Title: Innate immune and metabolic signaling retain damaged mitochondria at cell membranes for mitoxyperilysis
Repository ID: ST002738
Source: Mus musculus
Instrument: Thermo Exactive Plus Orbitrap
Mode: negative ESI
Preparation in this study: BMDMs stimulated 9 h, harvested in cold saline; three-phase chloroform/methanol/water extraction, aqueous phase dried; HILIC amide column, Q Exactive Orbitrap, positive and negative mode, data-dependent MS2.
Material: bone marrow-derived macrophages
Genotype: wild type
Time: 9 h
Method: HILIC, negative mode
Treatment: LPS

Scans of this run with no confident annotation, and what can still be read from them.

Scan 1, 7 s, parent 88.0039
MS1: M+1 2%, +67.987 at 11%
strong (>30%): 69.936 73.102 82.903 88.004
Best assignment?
Best ion formula, uncertain: C2H2NO3-. Much of the strong signal is not assigned to this ion.

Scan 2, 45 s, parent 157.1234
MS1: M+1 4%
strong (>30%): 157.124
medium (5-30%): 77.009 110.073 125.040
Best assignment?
Ion formula C9H17O2-; adduct and structure open.

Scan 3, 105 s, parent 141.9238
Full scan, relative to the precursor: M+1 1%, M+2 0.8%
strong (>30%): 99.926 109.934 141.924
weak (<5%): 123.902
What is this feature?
Reads as inorganic or metal-containing ion. Estimated probability 0.65.

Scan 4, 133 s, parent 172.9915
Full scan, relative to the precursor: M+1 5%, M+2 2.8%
strong (>30%): 93.035 [C6H5O- (*Oc1ccccc1)] 172.992 [precursor]
medium (5-30%): 79.957
What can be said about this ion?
Phenylsulfate, O=S(=O)(O)Oc1ccccc1; C6H6O4S, [M-H]-. No standard was run. Likely class: Organic sulfuric acids and derivatives. Estimated probability 0.91.
Candidates for C6H6O4S [M-H]-, with the chance of each: 91% Phenylsulfate, O=S(=O)(O)Oc1ccccc1; 9% not listed

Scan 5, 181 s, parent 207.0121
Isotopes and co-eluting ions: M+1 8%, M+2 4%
strong (>30%): 207.012 [precursor]
medium (5-30%): 143.050 [C10H7O- (loss of O2S)]
weak (<5%): 50.920 61.988 69.953 78.875 79.957 142.924 202.002
Which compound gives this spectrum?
Ion formula C10H7O3S-; adduct and structure open. A better scan would help confirm this. Estimated probability 0.98.

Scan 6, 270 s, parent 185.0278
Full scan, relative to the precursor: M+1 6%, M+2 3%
strong (>30%): 185.028 [precursor]
weak (<5%): 79.957 121.066 [C8H9O- (loss of O2S)]
Best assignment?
Likely formula C8H10O3S ([M-H]-, ion C8H9O3S-). A better scan would help confirm this. Estimated probability 0.75.
Candidates for C8H10O3S [M-H]-, with the chance of each: 9% 4-ethylphenylsulfonic acid, CCc1ccc(S(=O)(=O)O)cc1; 4% 2,3-dimethylbenzenesulfonic acid, Cc1cccc(S(=O)(=O)O)c1C; 4% 2,4-Dimethylbenzenesulfonic acid, Cc1ccc(S(=O)(=O)O)c(C)c1; 83% not listed

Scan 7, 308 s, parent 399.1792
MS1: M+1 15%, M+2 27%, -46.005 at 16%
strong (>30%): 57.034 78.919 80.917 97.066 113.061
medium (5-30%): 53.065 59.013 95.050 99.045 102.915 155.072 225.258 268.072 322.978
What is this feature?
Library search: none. No formula scored well. Small ions: 155.072 C8H11O3-, 113.061 C6H9O2-, 99.045 C5H7O2-, 97.066 C6H9O-, 95.050 C6H7O-, 59.013 C2H3O2-, 57.034 C3H5O-.

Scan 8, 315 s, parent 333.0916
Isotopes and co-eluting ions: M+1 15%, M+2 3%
strong (>30%): 74.007 [C2H4NS-] 255.114 [C15H15N2O2- (loss of CH2O2S)]
medium (5-30%): 91.055 [C7H7-] 137.072 [C7H9N2O-] 149.036 [C7H5N2O2-] 171.060 [C7H11N2OS-] 171.093 [C11H11N2-] 192.049 [C10H10NOS-] 211.124 [C14H15N2-]
weak (<5%): 122.049
Annotation?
Likely Penicillin G, CC1(C)SC2C(NC(=O)Cc3ccccc3)C(=O)N2C1C(=O)O or a close isomer (C16H18N2O4S, [M-H]-). Estimated probability 0.89.
Candidates for C16H18N2O4S [M-H]-, with the chance of each: 36% Penicillin G, CC1(C)SC2C(NC(=O)Cc3ccccc3)C(=O)N2C1C(=O)O; 9% benzylpenicillenic acid, CC(C)(S)C(NC=C1N=C(Cc2ccccc2)OC1=O)C(=O)O; 4% CC1(C)CN2C(=O)C(NC(=O)C(C(=O)O)c3ccccc3)C2S1; 3% CC1(C)SC2C(N)C(=O)N2C1(C(=O)O)C(=O)Cc1ccccc1; 48% not listed

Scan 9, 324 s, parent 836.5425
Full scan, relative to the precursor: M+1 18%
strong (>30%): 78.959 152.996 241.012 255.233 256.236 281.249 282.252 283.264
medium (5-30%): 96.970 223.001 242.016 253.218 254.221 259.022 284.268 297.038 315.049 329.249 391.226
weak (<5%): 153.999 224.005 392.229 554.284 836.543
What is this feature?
Probably PI 34:1, C43H81O13P, as [M-H]-. The selected precursor is its M+1 isotope peak. Estimated probability 0.77.

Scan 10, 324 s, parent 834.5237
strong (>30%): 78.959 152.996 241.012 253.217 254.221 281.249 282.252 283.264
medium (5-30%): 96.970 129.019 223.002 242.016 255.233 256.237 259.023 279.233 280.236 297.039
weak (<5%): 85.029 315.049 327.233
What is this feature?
Probably PI 34:2, C43H79O13P, as [M-H]-. The selected precursor is its M+1 isotope peak. Estimated probability 0.82.

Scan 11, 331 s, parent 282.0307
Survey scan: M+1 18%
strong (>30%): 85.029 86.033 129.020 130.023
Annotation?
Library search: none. No formula scored well. Small ions: 129.020 C5H5O4-, 85.029 C4H5O2-.

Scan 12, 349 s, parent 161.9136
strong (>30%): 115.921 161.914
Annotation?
Reads as inorganic or metal-containing ion. Estimated probability 0.65.

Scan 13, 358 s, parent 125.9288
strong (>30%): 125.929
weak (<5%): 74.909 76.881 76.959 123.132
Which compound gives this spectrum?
Reads as inorganic or metal-containing ion. Estimated probability 0.65. The spectrum may be mixed.

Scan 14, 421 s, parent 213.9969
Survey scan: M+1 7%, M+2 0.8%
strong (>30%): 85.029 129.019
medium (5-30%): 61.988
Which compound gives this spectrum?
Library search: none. No formula scored well.

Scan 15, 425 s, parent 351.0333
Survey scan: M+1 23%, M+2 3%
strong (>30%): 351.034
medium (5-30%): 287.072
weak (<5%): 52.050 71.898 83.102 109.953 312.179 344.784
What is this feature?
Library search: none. Candidate ion formulas, none certain: C19H11O5S- (29% of fragment height).

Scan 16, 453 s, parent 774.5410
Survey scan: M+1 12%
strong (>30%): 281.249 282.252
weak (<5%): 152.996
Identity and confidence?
Best ion formula, uncertain: C42H78O10P-.

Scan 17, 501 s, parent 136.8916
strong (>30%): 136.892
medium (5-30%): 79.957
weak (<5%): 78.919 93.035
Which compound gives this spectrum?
Reads as inorganic or metal-containing ion. Estimated probability 0.80.

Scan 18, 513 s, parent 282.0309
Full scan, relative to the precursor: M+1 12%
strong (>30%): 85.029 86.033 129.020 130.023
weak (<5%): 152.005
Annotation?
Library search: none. No formula scored well. Small ions: 129.020 C5H5O4-.

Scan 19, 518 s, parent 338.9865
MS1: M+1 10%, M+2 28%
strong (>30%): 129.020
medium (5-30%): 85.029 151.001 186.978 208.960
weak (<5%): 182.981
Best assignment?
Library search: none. No formula scored well. Small ions: 129.020 C5H5O4-, 85.029 C4H5O2-.
